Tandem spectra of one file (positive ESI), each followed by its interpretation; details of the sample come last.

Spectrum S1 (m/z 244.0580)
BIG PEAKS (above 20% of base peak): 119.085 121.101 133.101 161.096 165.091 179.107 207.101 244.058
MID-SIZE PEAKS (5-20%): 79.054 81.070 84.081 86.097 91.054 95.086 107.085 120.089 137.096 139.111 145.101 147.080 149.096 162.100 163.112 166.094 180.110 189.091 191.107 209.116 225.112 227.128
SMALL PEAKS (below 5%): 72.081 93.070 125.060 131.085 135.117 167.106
Ion formula probably C11H11NNaO4+. Another ion of the same compound would help confirm this. Some main peaks are unassigned, so the spectrum may be mixed. RT 2.3 min.

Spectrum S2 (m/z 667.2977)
BIG PEAKS (above 20% of base peak): 124.076 [C7H10NO+] 140.070 [C7H10NO2+] 142.086 [C7H12NO2+] 164.071 [C9H10NO2+] 174.055 [C10H8NO2+] 182.081 [C9H12NO3+] 204.066 [C11H10NO3+] 206.081 [C11H12NO3+] 313.118 [C17H17N2O4+]
MID-SIZE PEAKS (5-20%): 70.066 [C4H8N+] 86.096 [C5H12N+] 122.060 [C7H8NO+] 136.076 [C8H10NO+] 154.087 [C8H12NO2+] 314.118 323.159 [C16H23N2O5+] 345.145 [C18H21N2O5+]
SMALL PEAKS (below 5%): 72.081 84.081 110.060 110.071 120.080 143.090 165.074 166.086 191.057 201.123 205.068 273.746 289.266 305.148 [C16H21N2O4+] 321.145 331.128 [C17H19N2O5+] 393.468 463.553 551.385
Ion formula probably C34H43N4O10+. A better scan would help confirm this. RT 2.3 min.

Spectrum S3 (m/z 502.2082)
BIG PEAKS (above 20% of base peak): 70.065 [C4H8N+] 72.081 [C4H10N+] 86.096 [C5H12N+] 89.060 133.086 157.133 [C8H17N2O+] 185.128 [C9H17N2O2+] 225.076 245.044 289.070 443.134 [C24H19N4O5+ loss of C3H9N] 444.136
MID-SIZE PEAKS (5-20%): 73.029 [C3H5O2+] 74.060 [C3H8NO+] 84.044 [C4H6NO+] 84.081 [C5H10N+] 110.071 [C5H8N3+] 129.102 [C6H13N2O+] 140.068 [C5H8N4O+•] 143.118 [C7H15N2O+] 164.070 [C9H10NO2+] 173.128 [C8H17N2O2+] 185.165 187.070 [C7H11N2O4+] 201.054 [C12H9O3+] 201.123 [C9H17N2O3+] 215.139 [C10H19N2O3+] 399.108 [C22H15N4O4+ loss of C5H13NO] 502.204 [C27H28N5O5+ (precursor)]
SMALL PEAKS (below 5%): 69.070 [C5H9+] 102.055 [C4H8NO2+] 116.071 [C5H10NO2+] 120.081 [C8H10N+] 130.086 [C6H12NO2+] 181.050 219.135 [C9H19N2O4+]
Ion formula probably C27H28N5O5+. The call may need more than this one scan. RT 2.3 min.

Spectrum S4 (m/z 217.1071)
BIG PEAKS (above 20% of base peak): 111.044 [C6H7O2+ loss of C4H10O3] 155.070 [C8H11O3+ loss of C2H6O2] 173.081 [C8H13O4+ loss of C2H4O] 217.107 [C10H17O5+ (precursor)]
MID-SIZE PEAKS (5-20%): 55.055 [C4H7+ loss of C6H10O5] 83.049 [C5H7O+ loss of C5H10O4] 85.065 [C5H9O+ loss of C5H8O4] 89.060 [C4H9O2+ loss of C6H8O3] 101.060 [C5H9O2+ loss of C5H8O3] 129.055 [C6H9O3+ loss of C4H8O2] 156.073 174.084 199.097 [C10H15O4+ loss of H2O]
SMALL PEAKS (below 5%): 83.085 89.023 111.080 112.047 127.075 [C7H11O2+ loss of C3H6O3] 158.154 194.943
Tentatively Lactone G (AA-DEG), O=C1CCCCC(=O)OCCOCCO1 (C10H16O5, [M+H]+). RT 2.4 min.
Structure candidates for C10H16O5 [M+H]+, most likely first: Lactone G (AA-DEG), O=C1CCCCC(=O)OCCOCCO1 (63%); something else (37%)

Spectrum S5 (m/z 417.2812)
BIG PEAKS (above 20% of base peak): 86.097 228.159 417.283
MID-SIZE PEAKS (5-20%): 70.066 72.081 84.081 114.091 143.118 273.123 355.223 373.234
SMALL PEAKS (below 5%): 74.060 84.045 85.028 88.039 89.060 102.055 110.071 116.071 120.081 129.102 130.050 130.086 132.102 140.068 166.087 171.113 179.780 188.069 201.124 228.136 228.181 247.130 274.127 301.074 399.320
Low-mass fragments fit 120.081 C8H10N+, 116.071 C5H10NO2+, 88.039 C3H6NO2+, 86.097 C5H12N+, 84.081 C5H10N+, 84.045 C4H6NO+, 74.060 C3H8NO+, 72.081 C4H10N+, 70.066 C4H8N+. Often a marker: 86.097 (leucine or isoleucine immonium), 84.081 (lysine or pipecolate immonium), 70.066 (proline immonium); isomers are possible. Formula: undetermined. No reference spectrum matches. RT 2.4 min.

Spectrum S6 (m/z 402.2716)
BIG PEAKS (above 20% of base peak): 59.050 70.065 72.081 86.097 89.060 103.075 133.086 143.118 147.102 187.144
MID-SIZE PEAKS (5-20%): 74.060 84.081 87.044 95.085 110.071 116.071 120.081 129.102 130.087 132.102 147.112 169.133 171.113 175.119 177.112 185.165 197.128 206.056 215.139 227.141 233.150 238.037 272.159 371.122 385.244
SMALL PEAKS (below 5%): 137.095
Precursor loses NH3 to 385.244. Low-mass fragments fit 147.112 C6H15N2O2+, 120.081 C8H10N+, 116.071 C5H10NO2+, 95.085 C7H11+, 89.060 C4H9O2+, 87.044 C4H7O2+, 86.097 C5H12N+, 84.081 C5H10N+, 74.060 C3H8NO+, 72.081 C4H10N+, 70.065 C4H8N+, 59.050 C3H7O+. Often a marker: 89.060 (polyethylene glycol unit), 86.097 (leucine or isoleucine immonium), 84.081 (lysine or pipecolate immonium); isomers are possible. Tentative formulas, best first: C18H36N5O5+ 0.33. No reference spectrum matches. RT 2.4 min.

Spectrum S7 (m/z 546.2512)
BIG PEAKS (above 20% of base peak): 70.065 [C4H8N+] 72.081 [C4H10N+] 84.081 [C5H10N+] 86.097 [C5H12N+] 110.071 [C5H8N3+] 136.076 [C8H10NO+] 140.069 [C5H11NNaO2+] 156.076 [C6H10N3O2+] 464.274
MID-SIZE PEAKS (5-20%): 74.060 [C3H8NO+] 84.044 [C4H6NO+] 87.100 101.959 102.055 [C4H8NO2+] 116.071 [C5H10NO2+] 129.102 [C6H13N2O+] 143.118 [C7H15N2O+] 195.064 201.123 222.126 [C14H17NNa+] 418.271 [C23H36N3O4+ loss of CHN2NaO4] 419.277 443.224 [C21H32N4NaO5+ loss of C3H5NO3] 448.282 528.239 [C24H35N5NaO7+ loss of H2O]
SMALL PEAKS (below 5%): 64.930
Ion formula probably C24H37N5NaO8+. Another ion of the same compound would help confirm this. RT 2.4 min.

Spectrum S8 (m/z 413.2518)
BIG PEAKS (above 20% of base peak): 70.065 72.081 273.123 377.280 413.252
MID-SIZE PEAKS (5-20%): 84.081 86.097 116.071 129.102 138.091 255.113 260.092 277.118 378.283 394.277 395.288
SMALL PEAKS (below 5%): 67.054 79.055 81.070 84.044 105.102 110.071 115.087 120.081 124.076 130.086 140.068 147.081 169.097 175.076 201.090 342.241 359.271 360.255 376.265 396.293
Low-mass fragments fit 116.071 C5H10NO2+, 105.102 C4H13N2O+, 86.097 C5H12N+, 84.081 C5H10N+, 84.044 C4H6NO+, 72.081 C4H10N+, 70.065 C4H8N+. Often a marker: 86.097 (leucine or isoleucine immonium), 84.081 (lysine or pipecolate immonium), 70.065 (proline immonium); isomers are possible. Formula: undetermined. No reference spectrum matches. RT 2.4 min.

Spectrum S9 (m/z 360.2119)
BIG PEAKS (above 20% of base peak): 72.081 [C4H10N+] 86.097 [C5H12N+] 143.118 [C7H15N2O+] 189.124 [C8H17N2O3+ loss of C8H13NO3] 201.123 [C9H17N2O3+ loss of C7H13NO3]
MID-SIZE PEAKS (5-20%): 70.065 [C4H8N+] 84.081 [C5H10N+] 87.100 88.039 [C3H6NO2+] 107.085 [C8H11+] 130.086 [C6H12NO2+] 132.102 [C6H14NO2+] 141.102 [C7H13N2O+] 156.102 [C8H14NO2+] 170.060 [C11H8NO+ loss of C5H22N2O5] 171.113 [C8H15N2O2+ loss of C8H15NO4] 183.113 [C9H15N2O2+ loss of C7H15NO4] 202.126 229.118 [C10H17N2O4+ loss of C6H13NO2] 269.033 273.122 [C12H19NO6+•] 287.043
SMALL PEAKS (below 5%): 81.070 84.045 95.086 109.065 120.080 123.080 [C8H11O+] 129.102 140.069 144.122 163.076 247.039 285.075 301.120 319.060
Tentatively Asp-Ile-Leu, CCC(C)C(NC(=O)C(N)CC(=O)O)C(=O)NC(CC(C)C)C(=O)O or a related isomer (C16H29N3O6, [M+H]+). Likely class: Polypeptides. RT 2.4 min.

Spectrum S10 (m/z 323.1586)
BIG PEAKS (above 20% of base peak): 124.076 [C7H10NO+ loss of C9H13NO4] 164.071 [C9H10NO2+ loss of C7H13NO3] 182.081 [C9H12NO3+ loss of C7H11NO2]
MID-SIZE PEAKS (5-20%): 136.076 [C8H10NO+ loss of C8H13NO4] 165.074 183.085
SMALL PEAKS (below 5%): 81.070 86.096 195.138 [C12H19O2+ loss of C4H4N2O3] 213.148
Ion formula probably C16H23N2O5+. RT 2.4 min.

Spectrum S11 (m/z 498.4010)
BIG PEAKS (above 20% of base peak): 114.091 209.165 322.248 435.333 [C23H47O7+ loss of C2H9NO] 453.343 [C23H49O8+ loss of C2H7N] 454.346
MID-SIZE PEAKS (5-20%): 96.081 110.071 226.191 228.159 [C12H22NO3+] 436.336
SMALL PEAKS (below 5%): 70.065 86.097 113.107 156.077 210.168 227.176 323.253 340.258
Ion formula probably C25H56NO8+. Likely class: Organooxygen compounds. A better scan would help confirm this. RT 2.4 min.

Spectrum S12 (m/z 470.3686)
BIG PEAKS (above 20% of base peak): 114.091 [C6H12NO+] 209.165 [C12H21N2O+] 322.248 [C18H32N3O2+ loss of C6H16N2O2] 435.333 [C24H43N4O3+ loss of H2O + NH3] 453.343 [C24H45N4O4+ loss of NH3] 454.346
MID-SIZE PEAKS (5-20%): 70.066 [C4H8N+] 72.081 [C4H10N+] 86.096 [C5H12N+] 96.081 [C6H10N+] 226.191 [C12H24N3O+] 227.174 228.160 [C12H22NO3+] 229.155 [C11H21N2O3+] 323.253 436.336
SMALL PEAKS (below 5%): 84.081 113.107 235.107 340.259 [C18H34N3O3+ loss of C6H14N2O]
Tentatively O=C1CCCCCNC(=O)CCCCCNC(=O)CCCCCNC(=O)CCCCCN1 (C24H44N4O4, [M+NH4]+). RT 2.4 min.
Structure candidates for C24H44N4O4 [M+NH4]+, most likely first: O=C1CCCCCNC(=O)CCCCCNC(=O)CCCCCNC(=O)CCCCCN1 (60%); something else (40%)

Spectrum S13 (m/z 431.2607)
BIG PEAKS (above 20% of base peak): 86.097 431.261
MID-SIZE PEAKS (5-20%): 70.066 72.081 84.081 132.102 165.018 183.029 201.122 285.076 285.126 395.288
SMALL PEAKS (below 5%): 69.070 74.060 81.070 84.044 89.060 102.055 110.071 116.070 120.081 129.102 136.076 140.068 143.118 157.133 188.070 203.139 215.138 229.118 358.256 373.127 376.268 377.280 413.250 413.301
Low-mass fragments fit 120.081 C8H10N+, 116.070 C5H10NO2+, 102.055 C4H8NO2+, 89.060 C4H9O2+, 86.097 C5H12N+, 84.081 C5H10N+, 84.044 C4H6NO+, 72.081 C4H10N+, 70.066 C4H8N+. Often a marker: 86.097 (leucine or isoleucine immonium), 84.081 (lysine or pipecolate immonium), 70.066 (proline immonium); isomers are possible. Formula: undetermined. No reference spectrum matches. RT 2.4 min.

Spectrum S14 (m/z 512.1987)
BIG PEAKS (above 20% of base peak): 70.065 [C4H8N+] 86.096 [C5H12N+] 140.070 [C7H10NO2+] 148.075 [C9H10NO+] 187.108 [C8H15N2O3+] 287.138 [C16H19N2O3+] 299.138 [C17H19N2O3+] 327.134 [C18H19N2O4+ loss of C8H11NO4] 353.114 [C19H17N2O5+ loss of C7H13NO3]
MID-SIZE PEAKS (5-20%): 72.081 [C4H10N+] 84.081 [C5H10N+] 110.071 [C5H8N3+] 116.071 [C5H10NO2+] 129.102 [C6H13N2O+] 146.061 [C9H8NO+] 184.073 227.176 [C12H23N2O2+] 261.123 [C14H17N2O3+] 267.114 [C16H15N2O2+] 288.143 309.124 [C18H17N2O3+] 328.136 468.213 [C25H30N3O6+ loss of CO2]
SMALL PEAKS (below 5%): 94.065 [C6H8N+] 120.080 130.086 156.076 185.165 [C10H21N2O+] 199.180 215.139 [C10H19N2O3+] 257.088 300.145 311.136 325.116 335.104 [C19H15N2O4+ loss of C7H15NO4] 371.122 [C19H19N2O6+ loss of C7H11NO2]
Ion formula probably C26H30N3O8+. RT 2.4 min.

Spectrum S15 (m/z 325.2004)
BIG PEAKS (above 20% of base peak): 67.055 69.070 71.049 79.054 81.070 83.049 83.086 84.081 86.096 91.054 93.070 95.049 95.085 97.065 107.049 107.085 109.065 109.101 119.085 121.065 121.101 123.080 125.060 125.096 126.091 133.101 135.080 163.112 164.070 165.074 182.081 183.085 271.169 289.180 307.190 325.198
Precursor loses H2O to 307.190, 2 H2O to 289.180, 3 H2O to 271.169. Low-mass fragments fit 133.101 C10H13+, 121.101 C9H13+, 119.085 C9H11+, 109.101 C8H13+, 107.085 C8H11+, 95.085 C7H11+, 93.070 C7H9+, 91.054 C7H7+, 86.096 C5H12N+, 84.081 C5H10N+, 83.086 C6H11+, 81.070 C6H9+, 79.054 C6H7+, 69.070 C5H9+, 67.055 C5H7+. Often a marker: 91.054 (benzyl or tropylium), 86.096 (leucine or isoleucine immonium), 84.081 (lysine or pipecolate immonium); isomers are possible. Formula: undetermined. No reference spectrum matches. RT 2.4 min.

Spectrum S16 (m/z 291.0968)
BIG PEAKS (above 20% of base peak): 130.065 [C9H8N+ loss of C5H7NO5] 159.092 [C10H11N2+ loss of C4H4O5] 184.076 [C12H10NO+ loss of C2H5NO4] 185.070 [C11H9N2O+ loss of C3H6O4] 188.071 [C11H10NO2+ loss of C3H5NO3] 227.082 [C13H11N2O2+ loss of CH2O2 + H2O] 245.092 [C13H13N2O3+ loss of CH2O2]
MID-SIZE PEAKS (5-20%): 69.070 [C5H9+] 122.027 131.069 132.081 [C9H10N+ loss of C5H5NO5] 146.060 [C9H8NO+ loss of C5H7NO4] 160.095 170.060 [C11H8NO+ loss of C3H7NO4] 187.087 [C11H11N2O+ loss of C3H4O4] 189.074 200.070 [C12H10NO2+ loss of C2H5NO3] 201.102 [C12H13N2O+ loss of C2H2O4] 228.085 246.095 273.087 [C14H13N2O4+ loss of H2O]
SMALL PEAKS (below 5%): 70.065 79.054 81.070 [C6H9+] 84.081 [C5H10N+] 93.070 95.049 [C6H7O+ loss of C8H8N2O4] 107.085 109.065 [C7H9O+ loss of C7H6N2O4] 118.065 121.101 135.080 [C9H11O+ loss of C5H4N2O4] 183.092 231.078 255.075 269.033
Tentatively Malonyltryptophan, O=C(O)CC(=O)NC(Cc1c[nH]c2ccccc12)C(=O)O (C14H14N2O5, [M+H]+). Likely class: Carboxylic acids and derivatives. RT 2.4 min.
Structure candidates for C14H14N2O5 [M+H]+, most likely first: Malonyltryptophan, O=C(O)CC(=O)NC(Cc1c[nH]c2ccccc12)C(=O)O (66%); something else (34%)

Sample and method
Species: Mus musculus
Acquired on: Q Exactive
Method: C18 UHPLC, Q Exactive, positive mode
Material: feces
Strain: C57BL/6N
Dataset: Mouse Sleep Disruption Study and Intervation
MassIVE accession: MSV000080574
